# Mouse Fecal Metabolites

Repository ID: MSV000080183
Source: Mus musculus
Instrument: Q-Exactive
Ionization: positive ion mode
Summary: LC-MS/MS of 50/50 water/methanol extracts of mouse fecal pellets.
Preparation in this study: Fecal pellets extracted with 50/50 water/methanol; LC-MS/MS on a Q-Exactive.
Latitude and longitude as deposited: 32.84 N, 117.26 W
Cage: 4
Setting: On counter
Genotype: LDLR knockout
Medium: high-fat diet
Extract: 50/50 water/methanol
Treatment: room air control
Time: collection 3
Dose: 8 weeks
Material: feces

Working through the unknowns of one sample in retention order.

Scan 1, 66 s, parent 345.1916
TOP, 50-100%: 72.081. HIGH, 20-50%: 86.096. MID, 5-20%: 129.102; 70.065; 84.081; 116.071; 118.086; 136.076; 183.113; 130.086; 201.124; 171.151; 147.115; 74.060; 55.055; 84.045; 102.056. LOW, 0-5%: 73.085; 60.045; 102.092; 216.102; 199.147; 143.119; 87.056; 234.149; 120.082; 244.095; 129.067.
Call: By mass alone: 118.086 C5H12NO2+, 116.071 C5H10NO2+, 102.056 C4H8NO2+, 86.096 C5H12N+, 84.081 C5H10N+, 84.045 C4H6NO+, 74.060 C3H8NO+, 72.081 C4H10N+, 70.065 C4H8N+, 55.055 C4H7+. Often a marker: 86.096 (leucine or isoleucine immonium), 84.081 (lysine or pipecolate immonium), 70.065 (proline immonium); isomers are possible. Ranked ion formulas (unconfirmed): C18H25N4O3+ 0.24.

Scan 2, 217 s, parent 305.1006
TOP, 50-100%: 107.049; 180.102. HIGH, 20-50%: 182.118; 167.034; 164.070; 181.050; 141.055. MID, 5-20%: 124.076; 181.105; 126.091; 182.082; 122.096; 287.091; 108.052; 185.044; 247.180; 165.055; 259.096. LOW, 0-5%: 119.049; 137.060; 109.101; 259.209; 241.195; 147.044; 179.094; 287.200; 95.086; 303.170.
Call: Likely formula C16H16O6 ([M+H]+, ion C16H17O6+). Much of the strong signal is not assigned to this ion.

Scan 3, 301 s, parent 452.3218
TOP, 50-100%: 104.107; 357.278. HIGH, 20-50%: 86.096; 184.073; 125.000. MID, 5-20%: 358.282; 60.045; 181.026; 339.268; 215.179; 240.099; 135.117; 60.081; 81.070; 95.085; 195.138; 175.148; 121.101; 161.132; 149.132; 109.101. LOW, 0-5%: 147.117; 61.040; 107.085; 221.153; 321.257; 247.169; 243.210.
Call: By mass alone: 161.132 C12H17+, 149.132 C11H17+, 135.117 C10H15+, 121.101 C9H13+, 109.101 C8H13+, 104.107 C5H14NO+, 95.085 C7H11+, 86.096 C5H12N+, 81.070 C6H9+, 60.081 C3H10N+, 60.045 C2H6NO+. Often a marker: 104.107 (choline); isomers are possible.

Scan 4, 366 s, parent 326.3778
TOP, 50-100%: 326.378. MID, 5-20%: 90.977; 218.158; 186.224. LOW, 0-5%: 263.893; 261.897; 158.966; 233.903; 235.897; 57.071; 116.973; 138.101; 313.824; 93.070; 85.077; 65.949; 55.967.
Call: Best ion formula, uncertain: C22H48N+.
